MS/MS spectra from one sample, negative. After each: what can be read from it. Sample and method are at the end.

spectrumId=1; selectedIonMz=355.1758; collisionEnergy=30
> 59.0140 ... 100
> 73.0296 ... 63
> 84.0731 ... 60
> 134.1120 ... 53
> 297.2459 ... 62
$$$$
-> Tentative composition C18H27O7-. The spectrum may be mixed. Elutes at 12.4 min.

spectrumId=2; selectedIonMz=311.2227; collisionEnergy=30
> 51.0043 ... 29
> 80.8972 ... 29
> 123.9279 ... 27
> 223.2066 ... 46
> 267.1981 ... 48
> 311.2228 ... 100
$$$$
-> The ion is C18H31O4-. A better scan would help confirm this. The spectrum may be mixed. Elutes at 12.4 min.

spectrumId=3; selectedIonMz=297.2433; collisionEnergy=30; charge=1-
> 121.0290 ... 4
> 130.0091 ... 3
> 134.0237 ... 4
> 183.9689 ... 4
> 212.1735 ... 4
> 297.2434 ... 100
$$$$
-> Tentative composition C18H33O3-. Elutes at 12.4 min.

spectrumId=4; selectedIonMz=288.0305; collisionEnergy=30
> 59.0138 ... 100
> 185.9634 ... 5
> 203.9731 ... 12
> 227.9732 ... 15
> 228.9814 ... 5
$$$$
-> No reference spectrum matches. Formula candidates: C11H12Cl2N3O2-, score 0.77. If right, neutral C11H13Cl2N3O2, [M-H]-. Assuming C11H12Cl2N3O2-: fragments: 227.9732 C8H4Cl2N3O-, 203.9731 C6H4Cl2N3O-, 185.9634 C6H2Cl2N3-, 59.0138 C2H3O2-. The spectrum may be mixed. Elutes at 12.4 min.

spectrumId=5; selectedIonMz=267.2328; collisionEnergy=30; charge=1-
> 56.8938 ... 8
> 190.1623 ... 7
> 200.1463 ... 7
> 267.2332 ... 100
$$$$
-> The ion is C17H31O2-. A better scan would help confirm this. Elutes at 12.4 min.

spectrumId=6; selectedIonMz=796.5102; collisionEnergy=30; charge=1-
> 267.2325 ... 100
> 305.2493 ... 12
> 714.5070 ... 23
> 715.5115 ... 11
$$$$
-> Tentative composition C41H76NNaO10P-. This ion alone may not settle the call. (p = 0.55). Elutes at 12.4 min.
Annotated peaks: m/z 267.2325 C17H31O2-; m/z 305.2493 C20H33O2-

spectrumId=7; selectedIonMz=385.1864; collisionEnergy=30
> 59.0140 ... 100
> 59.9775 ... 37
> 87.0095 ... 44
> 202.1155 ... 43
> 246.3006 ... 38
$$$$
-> Tentative composition C19H29O8-. (p = 0.85) The spectrum may be mixed. Elutes at 12.4 min.
Annotated peaks: m/z 59.0140 C2H3O2-; m/z 87.0095 C3H3O3-

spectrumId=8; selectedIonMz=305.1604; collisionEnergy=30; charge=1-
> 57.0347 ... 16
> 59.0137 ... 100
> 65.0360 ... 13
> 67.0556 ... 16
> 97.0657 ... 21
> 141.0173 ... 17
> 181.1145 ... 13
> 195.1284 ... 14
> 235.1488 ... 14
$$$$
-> Tentative composition C14H25O7-. (p = 0.59). Elutes at 12.4 min.
Annotated peaks: m/z 57.0347 C3H5O-; m/z 59.0137 C2H3O2-; m/z 67.0556 C5H7-; m/z 97.0657 C6H9O-

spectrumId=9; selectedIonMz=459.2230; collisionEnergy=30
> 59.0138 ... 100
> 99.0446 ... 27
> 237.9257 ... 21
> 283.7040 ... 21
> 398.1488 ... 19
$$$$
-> Tentative composition C22H35O10-. (p = 0.86) The spectrum may be mixed. Elutes at 12.4 min.
Annotated peaks: m/z 59.0138 C2H3O2-; m/z 99.0446 C5H7O2-

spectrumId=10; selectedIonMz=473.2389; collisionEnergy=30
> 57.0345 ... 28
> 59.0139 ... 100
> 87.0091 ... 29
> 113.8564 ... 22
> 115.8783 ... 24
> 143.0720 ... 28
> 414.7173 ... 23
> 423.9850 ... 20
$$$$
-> Tentative composition C23H37O10-. A better scan would help confirm this. (p = 0.69) The spectrum may be mixed. Elutes at 12.4 min.
Annotated peaks: m/z 57.0345 C3H5O-; m/z 59.0139 C2H3O2-; m/z 87.0091 C3H3O3-; m/z 143.0720 C7H11O3-

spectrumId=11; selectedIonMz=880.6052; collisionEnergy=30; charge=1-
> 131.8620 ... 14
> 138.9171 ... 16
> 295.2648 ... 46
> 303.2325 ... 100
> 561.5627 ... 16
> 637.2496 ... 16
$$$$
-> Tentative composition C49H87NO10P-. (p = 0.52). Elutes at 12.4 min.
Annotated peaks: m/z 295.2648 C19H35O2-; m/z 303.2325 C20H31O2-; m/z 561.5627 C38H73O2-

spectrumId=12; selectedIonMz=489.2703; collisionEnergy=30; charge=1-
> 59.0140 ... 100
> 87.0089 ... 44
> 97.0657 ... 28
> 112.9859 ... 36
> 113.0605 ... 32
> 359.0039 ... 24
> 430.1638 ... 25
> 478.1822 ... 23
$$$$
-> Tentative composition C24H41O10-. (p = 0.69) The spectrum may be mixed. Elutes at 12.4 min.
Annotated peaks: m/z 59.0140 C2H3O2-; m/z 87.0089 C3H3O3-; m/z 97.0657 C6H9O-; m/z 113.0605 C6H9O2-

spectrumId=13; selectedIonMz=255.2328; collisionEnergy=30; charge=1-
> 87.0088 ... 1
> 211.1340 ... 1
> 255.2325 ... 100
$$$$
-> Tentative composition C16H31O2-. A better scan would help confirm this. Elutes at 12.4 min.

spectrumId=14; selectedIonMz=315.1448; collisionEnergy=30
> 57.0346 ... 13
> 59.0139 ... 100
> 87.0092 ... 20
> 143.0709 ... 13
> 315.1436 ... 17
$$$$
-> Tentative composition C15H23O7-. A better scan would help confirm this. (p = 0.90). Elutes at 12.4 min.
Annotated peaks: m/z 57.0346 C3H5O-; m/z 59.0139 C2H3O2-; m/z 87.0092 C3H3O3-; m/z 143.0709 C7H11O3- (C8H12O4 lost); m/z 315.1436 C15H23O7- (precursor)

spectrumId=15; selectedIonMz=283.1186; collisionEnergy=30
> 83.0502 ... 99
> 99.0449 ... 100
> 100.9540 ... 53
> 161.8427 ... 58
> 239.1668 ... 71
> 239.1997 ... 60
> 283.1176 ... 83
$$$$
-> Tentative composition C14H19O6-. A better scan would help confirm this. The spectrum may be mixed. Elutes at 12.4 min.

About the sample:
Species: Caenorhabditis elegans
Mass spectrometer: Thermo Orbitrap ID-X Tribrid
Material: whole worms (day 1 adults)
Medium: NGM plates with OP50, 51 mM NaCl
Genotype: osm-8(dr170) mutant
Method: negative mode lipidomics, C18
Time: day 1 adult
Run details: sample source: C.Elegans tissue
Data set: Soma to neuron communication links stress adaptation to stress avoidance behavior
